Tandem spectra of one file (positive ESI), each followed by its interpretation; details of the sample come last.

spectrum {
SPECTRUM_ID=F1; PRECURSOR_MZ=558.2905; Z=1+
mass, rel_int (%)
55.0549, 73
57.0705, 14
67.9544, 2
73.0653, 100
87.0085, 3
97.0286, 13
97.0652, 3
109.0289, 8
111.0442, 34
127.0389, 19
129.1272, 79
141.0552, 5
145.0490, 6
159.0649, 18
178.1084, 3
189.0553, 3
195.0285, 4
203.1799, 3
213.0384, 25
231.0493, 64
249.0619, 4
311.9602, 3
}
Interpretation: Ion formula probably C27H44NO11+. Elutes at 447 s.
Peaks: 55.0549: C4H7+; 57.0705: C4H9+; 73.0653: C4H9O+; 97.0286: C5H5O2+; 109.0289: C6H5O2+; 111.0442: C6H7O2+; 127.0389: C6H7O3+; 129.1272: C8H17O+; 141.0552: C7H9O3+; 145.0490: C6H9O4+; 159.0649: C7H11O4+; 195.0285: C9H7O5+; 213.0384: C9H9O6+; 231.0493: C9H11O7+

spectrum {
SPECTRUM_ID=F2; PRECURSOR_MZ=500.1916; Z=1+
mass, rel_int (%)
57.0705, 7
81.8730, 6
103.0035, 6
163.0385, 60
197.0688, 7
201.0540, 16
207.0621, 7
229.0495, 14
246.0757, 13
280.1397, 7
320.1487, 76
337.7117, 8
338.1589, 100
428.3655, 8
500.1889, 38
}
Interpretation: Ion formula probably C26H30NO9+. Elutes at 351 s.
Peaks: 57.0705: C4H9+; 103.0035: C3H3O4+; 163.0385: C9H7O3+; 201.0540: C12H9O3+; 229.0495: C13H9O4+; 246.0757: C13H12NO4+; 280.1397: C11H22NO7+; 320.1487: C17H22NO5+ loss of C9H8O4; 338.1589: C17H24NO6+ loss of C9H6O3; 500.1889: C26H30NO9+ (precursor)

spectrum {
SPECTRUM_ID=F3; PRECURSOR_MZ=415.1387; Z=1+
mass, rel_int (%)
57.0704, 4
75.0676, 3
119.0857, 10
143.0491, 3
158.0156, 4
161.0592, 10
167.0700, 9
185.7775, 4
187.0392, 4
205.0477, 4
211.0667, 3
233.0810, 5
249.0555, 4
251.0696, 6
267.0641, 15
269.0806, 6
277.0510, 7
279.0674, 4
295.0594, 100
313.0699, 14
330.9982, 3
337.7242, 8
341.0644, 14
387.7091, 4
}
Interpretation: Ion C22H23O8+, likely [M+H]+ of C22H22O8; structure open. Elutes at 399 s.
Peaks: 57.0704: C4H9+; 119.0857: C9H11+; 161.0592: C10H9O2+; 167.0700: C9H11O3+; 187.0392: C11H7O3+; 233.0810: C13H13O4+ loss of C9H10O4; 249.0555: C16H9O3+ loss of C6H14O5; 251.0696: C16H11O3+ loss of C6H12O5; 269.0806: C16H13O4+ loss of C6H10O4; 295.0594: C17H11O5+ loss of C5H12O3; 313.0699: C17H13O6+ loss of C5H10O2

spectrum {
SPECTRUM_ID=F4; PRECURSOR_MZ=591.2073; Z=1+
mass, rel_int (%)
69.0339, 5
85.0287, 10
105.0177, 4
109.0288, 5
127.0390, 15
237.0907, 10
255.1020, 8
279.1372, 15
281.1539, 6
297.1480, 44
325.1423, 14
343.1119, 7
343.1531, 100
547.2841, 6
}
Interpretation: Ion formula probably C29H35O13+. Elutes at 352 s.
Peaks: 69.0339: C4H5O+; 85.0287: C4H5O2+; 105.0177: C3H5O4+; 109.0288: C6H5O2+; 127.0390: C6H7O3+; 237.0907: C16H13O2+; 255.1020: C16H15O3+; 279.1372: C19H19O2+; 281.1539: C19H21O2+; 297.1480: C19H21O3+; 343.1531: C20H23O5+

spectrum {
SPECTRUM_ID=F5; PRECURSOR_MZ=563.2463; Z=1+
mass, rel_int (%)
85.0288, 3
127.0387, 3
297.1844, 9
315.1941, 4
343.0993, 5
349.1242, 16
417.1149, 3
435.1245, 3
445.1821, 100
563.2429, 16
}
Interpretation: Ion formula probably C27H40NaO11+. Elutes at 446 s.
Peaks: 297.1844: C20H25O2+; 343.0993: C13H20NaO9+; 445.1821: C22H30NaO8+ loss of C5H10O3; 563.2429: C27H40NaO11+ (precursor)

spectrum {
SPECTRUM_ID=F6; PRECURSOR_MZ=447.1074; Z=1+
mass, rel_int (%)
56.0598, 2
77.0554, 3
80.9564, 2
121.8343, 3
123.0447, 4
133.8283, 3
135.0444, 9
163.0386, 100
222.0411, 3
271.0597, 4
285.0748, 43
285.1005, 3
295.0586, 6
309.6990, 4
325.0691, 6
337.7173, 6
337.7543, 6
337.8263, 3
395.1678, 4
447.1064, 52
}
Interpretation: Ion C25H19O8+, likely [M+H]+ of C25H18O8; structure open. Elutes at 435 s.
Peaks: 123.0447: C7H7O2+; 135.0444: C8H7O2+; 163.0386: C9H7O3+; 271.0597: C15H11O5+ loss of C10H8O3; 285.0748: C16H13O5+ loss of C9H6O3; 447.1064: C25H19O8+ (precursor)

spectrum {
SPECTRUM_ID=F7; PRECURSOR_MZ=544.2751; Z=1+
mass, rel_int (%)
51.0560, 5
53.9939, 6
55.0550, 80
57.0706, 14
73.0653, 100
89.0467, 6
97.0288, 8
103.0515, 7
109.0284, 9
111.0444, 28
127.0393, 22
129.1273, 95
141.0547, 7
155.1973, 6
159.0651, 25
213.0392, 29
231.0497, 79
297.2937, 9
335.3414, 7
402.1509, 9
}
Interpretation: Ion formula probably C26H42NO11+. Elutes at 443 s.
Peaks: 55.0550: C4H7+; 57.0706: C4H9+; 73.0653: C4H9O+; 97.0288: C5H5O2+; 109.0284: C6H5O2+; 111.0444: C6H7O2+; 127.0393: C6H7O3+; 129.1273: C8H17O+; 141.0547: C7H9O3+; 159.0651: C7H11O4+; 213.0392: C9H9O6+; 231.0497: C9H11O7+

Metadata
Source: Plectranthus barbatus
Acquired on: Orbitrap Fusion
This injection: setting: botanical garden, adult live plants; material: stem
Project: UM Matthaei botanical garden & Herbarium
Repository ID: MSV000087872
